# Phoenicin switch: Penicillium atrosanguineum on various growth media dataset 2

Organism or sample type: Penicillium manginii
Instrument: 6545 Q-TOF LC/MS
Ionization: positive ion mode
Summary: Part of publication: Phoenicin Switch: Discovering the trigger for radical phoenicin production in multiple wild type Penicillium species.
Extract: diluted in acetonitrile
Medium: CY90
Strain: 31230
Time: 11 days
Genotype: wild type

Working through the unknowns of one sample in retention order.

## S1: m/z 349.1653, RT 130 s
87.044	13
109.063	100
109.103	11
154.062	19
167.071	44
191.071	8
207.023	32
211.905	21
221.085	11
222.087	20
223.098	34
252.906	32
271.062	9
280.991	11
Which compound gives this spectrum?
Low-mass fragments fit 109.103 C8H13+, 87.044 C4H7O2+. Ranked ion formulas (unconfirmed): C20H21N4O2+ (score 0.18, explains 66%).

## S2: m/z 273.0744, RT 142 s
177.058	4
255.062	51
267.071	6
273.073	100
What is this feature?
[M+Na]+ of C13H14O5; best candidate, uncertain: Citrinin, CC1=c2c(C)c(O)c(C(=O)O)c(O)c2=COC1C. This ion alone may not settle the call. (p = 0.69).
Peak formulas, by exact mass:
- 273.073 = C13H14NaO5+ precursor
- 255.062 = C13H12NaO4+ (H2O lost)

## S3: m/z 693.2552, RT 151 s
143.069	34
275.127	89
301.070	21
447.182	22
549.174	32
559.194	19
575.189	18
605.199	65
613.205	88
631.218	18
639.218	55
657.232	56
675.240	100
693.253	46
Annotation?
Neutral losses: H2O to 675.240, 2 H2O to 657.232, 3 H2O to 639.218. Ranked ion formulas (unconfirmed): C37H41O13+ (score 0.13, explains 96%).

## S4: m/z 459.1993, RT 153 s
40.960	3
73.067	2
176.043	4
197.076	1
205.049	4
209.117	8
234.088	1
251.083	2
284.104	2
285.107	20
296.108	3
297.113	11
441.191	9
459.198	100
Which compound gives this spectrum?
Neutral losses: H2O to 441.191. Ranked ion formulas (unconfirmed): C20H31N2O10+ (score 0.08, explains 89%).

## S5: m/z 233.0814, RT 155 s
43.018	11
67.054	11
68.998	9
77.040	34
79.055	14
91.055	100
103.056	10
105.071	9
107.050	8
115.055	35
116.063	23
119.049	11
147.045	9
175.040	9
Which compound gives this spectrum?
C13H13O4+; most likely C13H12O4 as [M+H]+. No structure assigned. (p = 0.81).
Peak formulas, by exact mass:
- 175.040 = C10H7O3+ (C3H6O lost)
- 147.045 = C9H7O2+ (C4H6O2 lost)
- 119.049 = C8H7O+
- 115.055 = C9H7+
- 107.050 = C7H7O+
- 105.071 = C8H9+
- 103.056 = C8H7+
- 91.055 = C7H7+
- 79.055 = C6H7+
- 77.040 = C6H5+
- 68.998 = C3HO2+
- 67.054 = C5H7+
- 43.018 = C2H3O+

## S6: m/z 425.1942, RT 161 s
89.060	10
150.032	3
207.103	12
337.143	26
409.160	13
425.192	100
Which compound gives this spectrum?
Likely Citreoviridin, COc1cc(=O)oc(C=CC=CC=CC(C)=CC2(C)OC(C)C(C)(O)C2O)c1C or a close isomer (C23H30O6, [M+Na]+). This ion alone may not settle the call. (p = 0.75).
Peak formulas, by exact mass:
- 425.192 = C23H30NaO6+ precursor
- 409.160 = C22H26NaO6+ (CH4 lost)
- 207.103 = C12H15O3+
